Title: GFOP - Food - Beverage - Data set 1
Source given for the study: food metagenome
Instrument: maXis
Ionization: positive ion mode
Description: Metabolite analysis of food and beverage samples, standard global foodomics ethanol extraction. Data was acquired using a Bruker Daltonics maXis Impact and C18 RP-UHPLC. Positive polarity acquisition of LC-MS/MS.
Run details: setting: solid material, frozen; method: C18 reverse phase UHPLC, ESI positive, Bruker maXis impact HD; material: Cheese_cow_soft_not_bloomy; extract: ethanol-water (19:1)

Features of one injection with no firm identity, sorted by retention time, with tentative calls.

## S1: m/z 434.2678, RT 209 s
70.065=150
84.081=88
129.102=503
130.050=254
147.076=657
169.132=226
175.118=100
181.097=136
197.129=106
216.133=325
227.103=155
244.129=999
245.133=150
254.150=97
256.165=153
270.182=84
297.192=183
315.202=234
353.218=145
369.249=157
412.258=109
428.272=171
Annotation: Fragments with one fitting formula: 147.076 C5H11N2O3+, 130.050 C5H8NO3+, 129.102 C6H13N2O+, 84.081 C5H10N+, 70.065 C4H8N+. Formula: undetermined. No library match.

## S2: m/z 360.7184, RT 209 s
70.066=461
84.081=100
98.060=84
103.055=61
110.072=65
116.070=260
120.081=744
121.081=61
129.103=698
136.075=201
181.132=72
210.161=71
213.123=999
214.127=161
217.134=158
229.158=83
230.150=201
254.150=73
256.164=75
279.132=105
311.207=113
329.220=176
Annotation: Fragments with one fitting formula: 129.103 C6H13N2O+, 120.081 C8H10N+, 116.070 C5H10NO2+, 98.060 C5H8NO+, 84.081 C5H10N+, 70.066 C4H8N+. Commonly read as 120.081 (phenylalanine immonium), 70.066 (proline immonium), though other structures fit. Formula: undetermined. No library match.

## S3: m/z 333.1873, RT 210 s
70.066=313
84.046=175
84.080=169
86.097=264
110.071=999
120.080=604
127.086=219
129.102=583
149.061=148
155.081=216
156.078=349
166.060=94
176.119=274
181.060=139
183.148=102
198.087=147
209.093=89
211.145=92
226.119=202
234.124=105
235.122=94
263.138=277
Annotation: Fragments with one fitting formula: 120.080 C8H10N+, 110.071 C5H8N3+, 86.097 C5H12N+, 84.080 C5H10N+. Commonly read as 120.080 (phenylalanine immonium), 110.071 (histidine immonium), 86.097 (leucine or isoleucine immonium), though other structures fit. Formula: undetermined. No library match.
